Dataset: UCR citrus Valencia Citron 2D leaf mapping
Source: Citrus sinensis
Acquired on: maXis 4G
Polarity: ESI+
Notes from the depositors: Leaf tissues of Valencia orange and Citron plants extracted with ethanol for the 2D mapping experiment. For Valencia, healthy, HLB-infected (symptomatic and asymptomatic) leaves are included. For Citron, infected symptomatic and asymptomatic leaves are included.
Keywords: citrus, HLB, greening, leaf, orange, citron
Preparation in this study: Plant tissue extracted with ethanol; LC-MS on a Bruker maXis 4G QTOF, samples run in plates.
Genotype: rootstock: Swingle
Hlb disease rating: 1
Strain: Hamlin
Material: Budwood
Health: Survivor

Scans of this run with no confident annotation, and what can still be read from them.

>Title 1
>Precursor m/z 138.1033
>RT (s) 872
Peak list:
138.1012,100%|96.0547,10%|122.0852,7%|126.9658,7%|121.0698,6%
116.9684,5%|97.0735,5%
Composition C7H12N3+; not identified further.

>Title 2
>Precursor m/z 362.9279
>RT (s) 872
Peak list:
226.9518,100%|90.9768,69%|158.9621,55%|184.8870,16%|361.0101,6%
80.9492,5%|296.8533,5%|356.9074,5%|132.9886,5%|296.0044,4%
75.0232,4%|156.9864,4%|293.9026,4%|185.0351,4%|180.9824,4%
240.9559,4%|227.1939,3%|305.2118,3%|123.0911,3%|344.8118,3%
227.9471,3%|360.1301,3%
Likely inorganic or metal-containing ion. Estimated probability 0.80.

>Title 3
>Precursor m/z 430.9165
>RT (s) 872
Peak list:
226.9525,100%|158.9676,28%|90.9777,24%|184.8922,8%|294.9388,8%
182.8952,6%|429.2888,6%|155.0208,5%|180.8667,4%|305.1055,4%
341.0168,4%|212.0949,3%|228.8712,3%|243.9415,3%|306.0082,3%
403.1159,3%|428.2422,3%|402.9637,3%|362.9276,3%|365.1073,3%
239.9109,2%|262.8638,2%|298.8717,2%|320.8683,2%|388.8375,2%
Likely inorganic or metal-containing ion. Estimated probability 0.80.

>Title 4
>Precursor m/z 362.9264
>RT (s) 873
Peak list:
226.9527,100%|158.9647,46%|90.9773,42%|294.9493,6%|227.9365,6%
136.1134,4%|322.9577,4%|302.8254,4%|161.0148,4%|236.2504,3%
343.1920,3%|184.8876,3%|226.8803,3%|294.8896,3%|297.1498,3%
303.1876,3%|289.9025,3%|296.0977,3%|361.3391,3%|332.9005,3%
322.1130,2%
Likely inorganic or metal-containing ion. Estimated probability 0.80.

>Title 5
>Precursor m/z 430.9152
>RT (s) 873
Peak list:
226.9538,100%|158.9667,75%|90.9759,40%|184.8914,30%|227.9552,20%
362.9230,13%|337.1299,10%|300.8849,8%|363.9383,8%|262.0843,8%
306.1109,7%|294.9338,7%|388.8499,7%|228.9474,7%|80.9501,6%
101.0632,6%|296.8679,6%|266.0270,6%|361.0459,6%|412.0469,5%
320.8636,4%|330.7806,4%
Likely inorganic or metal-containing ion. Estimated probability 0.80.

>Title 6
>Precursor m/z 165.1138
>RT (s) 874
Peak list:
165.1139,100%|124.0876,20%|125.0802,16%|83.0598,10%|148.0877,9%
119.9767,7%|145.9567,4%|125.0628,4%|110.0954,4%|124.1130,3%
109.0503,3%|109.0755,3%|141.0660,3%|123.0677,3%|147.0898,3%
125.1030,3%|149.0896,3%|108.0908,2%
Best ion formula, uncertain: C8H13N4+. Estimated probability 0.73.
Annotated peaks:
- 83.0598 C4H7N2+ loss of C4H6N2
- 109.0503 C4H5N4+ loss of C4H8
- 109.0755 C6H9N2+ loss of C2H4N2
- 110.0954 C7H12N+ loss of CHN3
- 123.0677 C5H7N4+ loss of C3H6
- 124.0876 C6H10N3+ loss of C2H3N
- 148.0877 C8H10N3+ loss of NH3
- 165.1139 C8H13N4+ precursor

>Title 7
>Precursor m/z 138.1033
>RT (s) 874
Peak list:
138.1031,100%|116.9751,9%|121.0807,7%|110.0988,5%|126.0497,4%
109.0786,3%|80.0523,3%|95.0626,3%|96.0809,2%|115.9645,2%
Best ion formula, uncertain: C7H12N3+. A better scan would help confirm this.

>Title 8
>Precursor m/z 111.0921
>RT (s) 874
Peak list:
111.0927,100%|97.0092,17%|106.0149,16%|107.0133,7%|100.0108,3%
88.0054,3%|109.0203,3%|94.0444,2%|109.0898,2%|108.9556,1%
Best ion formula, uncertain: C6H11N2+.
